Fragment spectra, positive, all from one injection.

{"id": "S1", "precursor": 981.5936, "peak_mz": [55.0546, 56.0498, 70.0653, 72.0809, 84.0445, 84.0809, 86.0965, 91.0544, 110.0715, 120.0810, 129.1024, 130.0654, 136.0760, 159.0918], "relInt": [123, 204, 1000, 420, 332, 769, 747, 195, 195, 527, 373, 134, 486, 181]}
Small ions: 159.0918 C10H11N2+, 136.0760 C8H10NO+, 130.0654 C9H8N+, 129.1024 C6H13N2O+, 120.0810 C8H10N+, 110.0715 C5H8N3+, 91.0544 C7H7+, 86.0965 C5H12N+, 84.0809 C5H10N+, 84.0445 C4H6NO+, 72.0809 C4H10N+, 70.0653 C4H8N+, 56.0498 C3H6N+, 55.0546 C4H7+. Elutes at 5.0 min.

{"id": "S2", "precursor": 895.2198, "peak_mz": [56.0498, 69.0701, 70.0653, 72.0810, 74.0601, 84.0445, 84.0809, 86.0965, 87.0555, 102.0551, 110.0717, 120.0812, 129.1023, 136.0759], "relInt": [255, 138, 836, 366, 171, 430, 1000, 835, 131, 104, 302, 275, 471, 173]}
Small ions: 136.0759 C8H10NO+, 129.1023 C6H13N2O+, 120.0812 C8H10N+, 110.0717 C5H8N3+, 102.0551 C4H8NO2+, 87.0555 C3H7N2O+, 86.0965 C5H12N+, 84.0809 C5H10N+, 84.0445 C4H6NO+, 74.0601 C3H8NO+, 72.0810 C4H10N+, 70.0653 C4H8N+, 69.0701 C5H9+, 56.0498 C3H6N+. Elutes at 5.0 min.

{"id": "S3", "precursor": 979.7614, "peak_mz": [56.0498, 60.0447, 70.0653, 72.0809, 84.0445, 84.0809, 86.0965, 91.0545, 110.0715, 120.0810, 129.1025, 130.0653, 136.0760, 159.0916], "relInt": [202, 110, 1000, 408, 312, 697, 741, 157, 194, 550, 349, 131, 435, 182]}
Small ions: 159.0916 C10H11N2+, 136.0760 C8H10NO+, 130.0653 C9H8N+, 129.1025 C6H13N2O+, 120.0810 C8H10N+, 110.0715 C5H8N3+, 91.0545 C7H7+, 86.0965 C5H12N+, 84.0809 C5H10N+, 84.0445 C4H6NO+, 72.0809 C4H10N+, 70.0653 C4H8N+, 60.0447 C2H6NO+, 56.0498 C3H6N+. Elutes at 5.0 min.

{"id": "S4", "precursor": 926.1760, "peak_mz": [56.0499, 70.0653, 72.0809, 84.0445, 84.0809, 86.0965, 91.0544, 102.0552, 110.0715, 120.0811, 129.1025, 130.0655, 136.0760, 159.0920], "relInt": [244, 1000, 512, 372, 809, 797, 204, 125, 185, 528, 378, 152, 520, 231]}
Small ions: 159.0920 C10H11N2+, 136.0760 C8H10NO+, 130.0655 C9H8N+, 129.1025 C6H13N2O+, 120.0811 C8H10N+, 110.0715 C5H8N3+, 102.0552 C4H8NO2+, 91.0544 C7H7+, 86.0965 C5H12N+, 84.0809 C5H10N+, 84.0445 C4H6NO+, 72.0809 C4H10N+, 70.0653 C4H8N+, 56.0499 C3H6N+. Elutes at 5.0 min.

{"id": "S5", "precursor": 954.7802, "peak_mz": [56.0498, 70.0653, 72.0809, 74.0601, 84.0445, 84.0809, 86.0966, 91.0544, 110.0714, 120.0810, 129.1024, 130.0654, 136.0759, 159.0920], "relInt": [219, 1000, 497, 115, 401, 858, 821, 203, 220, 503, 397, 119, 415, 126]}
Small ions: 159.0920 C10H11N2+, 136.0759 C8H10NO+, 130.0654 C9H8N+, 129.1024 C6H13N2O+, 120.0810 C8H10N+, 110.0714 C5H8N3+, 91.0544 C7H7+, 86.0966 C5H12N+, 84.0809 C5H10N+, 84.0445 C4H6NO+, 74.0601 C3H8NO+, 72.0809 C4H10N+, 70.0653 C4H8N+, 56.0498 C3H6N+. Elutes at 5.0 min.

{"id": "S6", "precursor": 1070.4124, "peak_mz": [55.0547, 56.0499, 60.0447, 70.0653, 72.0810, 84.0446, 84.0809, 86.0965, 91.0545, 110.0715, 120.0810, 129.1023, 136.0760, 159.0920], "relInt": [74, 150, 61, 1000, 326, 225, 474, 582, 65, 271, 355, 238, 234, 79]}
Small ions: 159.0920 C10H11N2+, 136.0760 C8H10NO+, 129.1023 C6H13N2O+, 120.0810 C8H10N+, 110.0715 C5H8N3+, 91.0545 C7H7+, 86.0965 C5H12N+, 84.0809 C5H10N+, 84.0446 C4H6NO+, 72.0810 C4H10N+, 70.0653 C4H8N+, 60.0447 C2H6NO+, 56.0499 C3H6N+, 55.0547 C4H7+. Elutes at 5.0 min.

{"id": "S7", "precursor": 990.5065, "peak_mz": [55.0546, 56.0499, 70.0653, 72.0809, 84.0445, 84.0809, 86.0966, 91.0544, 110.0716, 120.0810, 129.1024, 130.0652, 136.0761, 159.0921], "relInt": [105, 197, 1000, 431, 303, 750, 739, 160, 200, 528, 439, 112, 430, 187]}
Small ions: 159.0921 C10H11N2+, 136.0761 C8H10NO+, 130.0652 C9H8N+, 129.1024 C6H13N2O+, 120.0810 C8H10N+, 110.0716 C5H8N3+, 91.0544 C7H7+, 86.0966 C5H12N+, 84.0809 C5H10N+, 84.0445 C4H6NO+, 72.0809 C4H10N+, 70.0653 C4H8N+, 56.0499 C3H6N+, 55.0546 C4H7+. Elutes at 4.9 min.

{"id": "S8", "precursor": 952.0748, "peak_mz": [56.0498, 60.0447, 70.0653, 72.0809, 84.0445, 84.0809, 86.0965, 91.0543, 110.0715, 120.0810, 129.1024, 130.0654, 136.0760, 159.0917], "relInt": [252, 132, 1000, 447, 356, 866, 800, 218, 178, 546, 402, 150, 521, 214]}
Small ions: 159.0917 C10H11N2+, 136.0760 C8H10NO+, 130.0654 C9H8N+, 129.1024 C6H13N2O+, 120.0810 C8H10N+, 110.0715 C5H8N3+, 91.0543 C7H7+, 86.0965 C5H12N+, 84.0809 C5H10N+, 84.0445 C4H6NO+, 72.0809 C4H10N+, 70.0653 C4H8N+, 60.0447 C2H6NO+, 56.0498 C3H6N+. Elutes at 5.0 min.

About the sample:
Source: Mus musculus
MS platform: Q Exactive
Study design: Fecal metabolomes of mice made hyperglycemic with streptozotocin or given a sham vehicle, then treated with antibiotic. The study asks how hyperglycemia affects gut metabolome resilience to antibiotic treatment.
Method: Q Exactive
Material: feces
Strain: C57BL/6J
Title: Hyperglycemic Gut Antibiotic Resilience
Keywords: amoxicillin, streptozotocin, mice, hyperglycemia
Repository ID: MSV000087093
